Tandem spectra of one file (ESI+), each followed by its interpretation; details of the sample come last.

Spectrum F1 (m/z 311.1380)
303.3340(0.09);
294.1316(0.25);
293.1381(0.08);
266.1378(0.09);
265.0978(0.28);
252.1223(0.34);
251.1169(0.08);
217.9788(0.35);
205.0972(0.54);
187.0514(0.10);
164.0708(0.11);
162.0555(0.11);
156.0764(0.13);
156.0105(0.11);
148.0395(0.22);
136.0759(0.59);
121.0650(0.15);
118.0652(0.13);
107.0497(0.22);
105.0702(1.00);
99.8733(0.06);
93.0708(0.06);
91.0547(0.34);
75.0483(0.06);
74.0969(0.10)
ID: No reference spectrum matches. No confident formula. Fragments with one fitting formula: 136.0759 C8H10NO+, 121.0650 C8H9O+, 118.0652 C8H8N+, 107.0497 C7H7O+, 105.0702 C8H9+, 91.0547 C7H7+, 74.0969 C4H12N+. tR 3.2 min.

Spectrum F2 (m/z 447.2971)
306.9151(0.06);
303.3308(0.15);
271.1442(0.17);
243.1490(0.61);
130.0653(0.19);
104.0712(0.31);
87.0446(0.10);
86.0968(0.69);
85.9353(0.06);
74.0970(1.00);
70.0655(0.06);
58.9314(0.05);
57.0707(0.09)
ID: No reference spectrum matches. Tentative formulas, best first: C24H39N4O4+ (score 0.66, explains 77%). If right, neutral C24H38N4O4, [M+H]+. If C24H39N4O4+: fragments: 243.1490 C15H19N2O+, 86.0968 C5H12N+, 74.0970 C4H12N+. tR 3.0 min.

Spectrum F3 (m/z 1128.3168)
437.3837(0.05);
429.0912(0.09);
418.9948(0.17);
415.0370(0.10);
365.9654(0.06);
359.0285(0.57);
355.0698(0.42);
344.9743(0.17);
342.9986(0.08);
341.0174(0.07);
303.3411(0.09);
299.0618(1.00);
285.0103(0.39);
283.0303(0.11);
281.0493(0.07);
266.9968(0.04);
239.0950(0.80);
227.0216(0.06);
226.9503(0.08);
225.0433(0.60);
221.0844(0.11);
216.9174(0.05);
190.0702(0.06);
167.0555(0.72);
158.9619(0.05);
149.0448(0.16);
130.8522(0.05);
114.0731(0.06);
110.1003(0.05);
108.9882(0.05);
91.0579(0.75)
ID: Likely siloxane background ion. (p = 0.95). tR 7.0 min.

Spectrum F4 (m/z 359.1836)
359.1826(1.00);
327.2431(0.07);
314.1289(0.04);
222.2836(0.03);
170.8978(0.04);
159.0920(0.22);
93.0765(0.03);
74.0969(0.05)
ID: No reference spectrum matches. No confident formula. Fragments with one fitting formula: 159.0920 C10H11N2+, 74.0969 C4H12N+. tR 4.3 min.

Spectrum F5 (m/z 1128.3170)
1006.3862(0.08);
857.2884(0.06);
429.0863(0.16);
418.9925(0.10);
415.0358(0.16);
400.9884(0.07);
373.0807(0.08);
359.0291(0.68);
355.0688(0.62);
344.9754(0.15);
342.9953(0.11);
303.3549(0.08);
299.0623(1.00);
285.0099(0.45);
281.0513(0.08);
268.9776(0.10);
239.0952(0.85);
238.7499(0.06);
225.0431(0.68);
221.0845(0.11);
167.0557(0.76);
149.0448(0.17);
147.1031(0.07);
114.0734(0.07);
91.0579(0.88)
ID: Likely siloxane background ion. (p = 0.95). tR 6.5 min.

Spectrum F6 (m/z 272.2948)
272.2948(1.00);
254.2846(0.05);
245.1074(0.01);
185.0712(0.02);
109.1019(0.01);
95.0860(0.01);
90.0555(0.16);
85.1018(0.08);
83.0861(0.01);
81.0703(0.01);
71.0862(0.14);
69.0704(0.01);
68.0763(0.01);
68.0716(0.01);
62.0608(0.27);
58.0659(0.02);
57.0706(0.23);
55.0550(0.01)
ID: Best ion formula, uncertain: C17H38NO+. (p = 0.58). tR 4.9 min.
Chance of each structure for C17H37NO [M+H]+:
CCCCCCCCCCCCCC(C)NCCO (in silico), p=0.11
none of these, p=0.89

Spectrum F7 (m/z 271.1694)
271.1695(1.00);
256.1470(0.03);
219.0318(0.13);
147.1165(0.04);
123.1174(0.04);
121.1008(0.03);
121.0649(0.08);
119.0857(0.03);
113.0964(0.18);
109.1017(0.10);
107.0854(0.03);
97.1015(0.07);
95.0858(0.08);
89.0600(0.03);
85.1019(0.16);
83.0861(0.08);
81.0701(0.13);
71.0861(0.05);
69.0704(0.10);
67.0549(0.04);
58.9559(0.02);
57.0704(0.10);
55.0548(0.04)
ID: Best ion formula, uncertain: C18H23O2+. (p = 0.76). tR 5.1 min.

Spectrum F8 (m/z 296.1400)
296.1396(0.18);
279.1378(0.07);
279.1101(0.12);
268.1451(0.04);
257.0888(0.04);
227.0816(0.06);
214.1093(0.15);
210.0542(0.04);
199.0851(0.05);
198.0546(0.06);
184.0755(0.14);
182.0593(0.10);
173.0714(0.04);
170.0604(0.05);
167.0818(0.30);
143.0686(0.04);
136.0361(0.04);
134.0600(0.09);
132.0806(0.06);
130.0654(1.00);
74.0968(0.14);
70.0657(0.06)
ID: Fragments: 184.0755 C12H10NO+, 167.0818 C8H11N2O2+, 134.0600 C8H8NO+, 130.0654 C9H8N+. Best ion formula, uncertain: C17H18N3O2+. (p = 0.58). tR 2.5 min.

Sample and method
Sample origin: Bacillus subtilis
Study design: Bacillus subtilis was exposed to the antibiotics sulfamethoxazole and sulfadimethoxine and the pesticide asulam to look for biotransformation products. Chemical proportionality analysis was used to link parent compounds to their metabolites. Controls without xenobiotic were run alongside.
Treatment: asulam
Data set: ChemProp2-Xenobiotic Metabolism
